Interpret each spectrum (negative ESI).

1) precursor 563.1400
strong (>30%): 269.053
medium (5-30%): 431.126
Composition C26H27O14-; not identified further. A better scan would help confirm this. Observed at 78.4 min. Collision energy 35.

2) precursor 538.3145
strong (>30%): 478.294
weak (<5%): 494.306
Ion formula probably C25H49NO9P-. Likely class: Glycerophospholipids. Confidence 0.85. Observed at 78.6 min. Collision energy 35.
Peak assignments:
m/z 478.294 C23H45NO7P- (loss of C2H4O2)

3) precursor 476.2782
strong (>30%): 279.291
Ion formula probably C23H43NO7P-. A better scan would help confirm this. Observed at 79.5 min. Collision energy 35.

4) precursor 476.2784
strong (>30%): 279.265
Composition C23H43NO7P-; not identified further. A better scan would help confirm this. Observed at 79.4 min. Collision energy 35.

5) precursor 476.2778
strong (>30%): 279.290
Ion formula probably C23H43NO7P-. A better scan would help confirm this. Observed at 78.6 min. Collision energy 35.

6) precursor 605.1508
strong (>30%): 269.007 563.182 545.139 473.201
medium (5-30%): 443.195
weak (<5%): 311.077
Composition C28H29O15-; not identified further. A better scan would help confirm this. Much of the strong signal is not assigned to this ion. Observed at 78.5 min. Collision energy 35.

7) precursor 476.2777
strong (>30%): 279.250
Ion formula probably C23H43NO7P-. A better scan would help confirm this. Observed at 78.5 min. Collision energy 35.

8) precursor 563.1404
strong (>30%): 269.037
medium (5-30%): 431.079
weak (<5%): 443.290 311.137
Ion formula probably C26H27O14-. A better scan would help confirm this. Much of the strong signal is not assigned to this ion. Observed at 79.3 min. Collision energy 35.

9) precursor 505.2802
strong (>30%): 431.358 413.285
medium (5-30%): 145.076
Composition C28H41O8-; not identified further. A better scan would help confirm this. Much of the strong signal is not assigned to this ion. Observed at 78.4 min. Collision energy 35.

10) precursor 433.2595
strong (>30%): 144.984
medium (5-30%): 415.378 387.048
Ion formula probably C25H37O6-. A better scan would help confirm this. Much of the strong signal is not assigned to this ion. Observed at 79.1 min. Collision energy 35.

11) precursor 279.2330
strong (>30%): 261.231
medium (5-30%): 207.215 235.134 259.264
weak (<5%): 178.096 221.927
Ion formula probably C18H31O2-. Much of the strong signal is not assigned to this ion. Observed at 78.3 min. Collision energy 35.

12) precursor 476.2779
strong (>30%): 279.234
A weak lead: LPE 18:2, C23H44NO7P, [M-H]-. A better scan would help confirm this. Confidence 0.66. Observed at 79.8 min. Collision energy 35.
Peak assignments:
m/z 279.234 C18H31O2- (loss of C5H12NO5P)

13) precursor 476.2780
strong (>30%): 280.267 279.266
Ion formula probably C23H43NO7P-. A better scan would help confirm this. Observed at 79.6 min. Collision energy 35.

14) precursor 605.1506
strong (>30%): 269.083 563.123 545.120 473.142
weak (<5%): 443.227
Ion formula probably C28H29O15-. Observed at 78.9 min. Collision energy 35.

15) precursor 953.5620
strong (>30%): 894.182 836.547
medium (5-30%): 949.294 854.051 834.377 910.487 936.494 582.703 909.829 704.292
Ion formula probably C46H87N2O14P2-. Another ion of the same compound would help confirm this. Much of the strong signal is not assigned to this ion. Observed at 78.4 min. Collision energy 35.

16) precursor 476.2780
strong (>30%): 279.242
Ion formula probably C23H43NO7P-. A better scan would help confirm this. Observed at 78.1 min. Collision energy 35.

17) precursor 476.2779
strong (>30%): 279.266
Ion formula probably C23H43NO7P-. A better scan would help confirm this. Observed at 78.6 min. Collision energy 35.

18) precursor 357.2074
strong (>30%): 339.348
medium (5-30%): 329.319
Ion formula probably C22H29O4-. A better scan would help confirm this. Much of the strong signal is not assigned to this ion. Observed at 78.9 min. Collision energy 35.

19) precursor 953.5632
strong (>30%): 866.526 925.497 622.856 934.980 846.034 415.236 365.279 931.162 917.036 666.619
Ion formula probably C46H87N2O14P2-. Another ion of the same compound would help confirm this. Much of the strong signal is not assigned to this ion. Observed at 79.7 min. Collision energy 35.

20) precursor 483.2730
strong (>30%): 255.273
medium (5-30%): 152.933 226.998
Ion formula probably C22H44O9P-. Much of the strong signal is not assigned to this ion. Observed at 79.4 min. Collision energy 35.

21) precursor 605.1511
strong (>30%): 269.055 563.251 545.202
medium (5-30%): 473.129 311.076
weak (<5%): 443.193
Ion formula probably C28H29O15-. A better scan would help confirm this. Much of the strong signal is not assigned to this ion. Observed at 79.4 min. Collision energy 35.

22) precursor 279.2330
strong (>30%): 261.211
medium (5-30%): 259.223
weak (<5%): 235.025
Ion formula probably C18H31O2-. A better scan would help confirm this. Much of the strong signal is not assigned to this ion. Observed at 79.7 min. Collision energy 35.

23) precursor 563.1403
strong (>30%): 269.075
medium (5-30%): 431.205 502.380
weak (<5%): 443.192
Composition C26H27O14-; not identified further. A better scan would help confirm this. Much of the strong signal is not assigned to this ion. Observed at 78.9 min. Collision energy 35.

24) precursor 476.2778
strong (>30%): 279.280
Ion formula probably C23H43NO7P-. A better scan would help confirm this. Observed at 79.9 min. Collision energy 35.

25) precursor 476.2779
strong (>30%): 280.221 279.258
Ion formula probably C23H43NO7P-. A better scan would help confirm this. Confidence 0.70. Observed at 78.6 min. Collision energy 35.

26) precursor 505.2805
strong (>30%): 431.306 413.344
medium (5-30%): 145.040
Ion formula probably C28H41O8-. A better scan would help confirm this. Much of the strong signal is not assigned to this ion. Observed at 78.0 min. Collision energy 35.

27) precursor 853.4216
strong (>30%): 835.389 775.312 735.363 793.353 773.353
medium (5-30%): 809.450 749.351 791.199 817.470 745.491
Ion formula probably C43H65O17-. A better scan would help confirm this. Much of the strong signal is not assigned to this ion. Observed at 79.6 min. Collision energy 35.

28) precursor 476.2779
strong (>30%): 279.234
Likely formula C23H44NO7P ([M-H]-, ion C23H43NO7P-). Likely class: Glycerophospholipids. A better scan would help confirm this. Confidence 0.93. Observed at 78.2 min. Collision energy 35.
Peak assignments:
m/z 279.234 C18H31O2- (loss of C5H12NO5P)

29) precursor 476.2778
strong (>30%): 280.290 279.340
Composition C23H43NO7P-; not identified further. A better scan would help confirm this. Observed at 78.3 min. Collision energy 35.

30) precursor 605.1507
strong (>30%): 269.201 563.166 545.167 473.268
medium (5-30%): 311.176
Ion formula probably C28H29O15-. A better scan would help confirm this. Much of the strong signal is not assigned to this ion. Observed at 78.1 min. Collision energy 35.

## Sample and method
Listed for the study as a whole: Petroselinum crispum, blank sample
MS platform: LTQ-FT (Thermo Fisher Scientific)
Sample: cultivar: Paramount; organism: Petroselinum crispum; treatment: greenhouse grown
Data set: LC-MS analysis of parsley
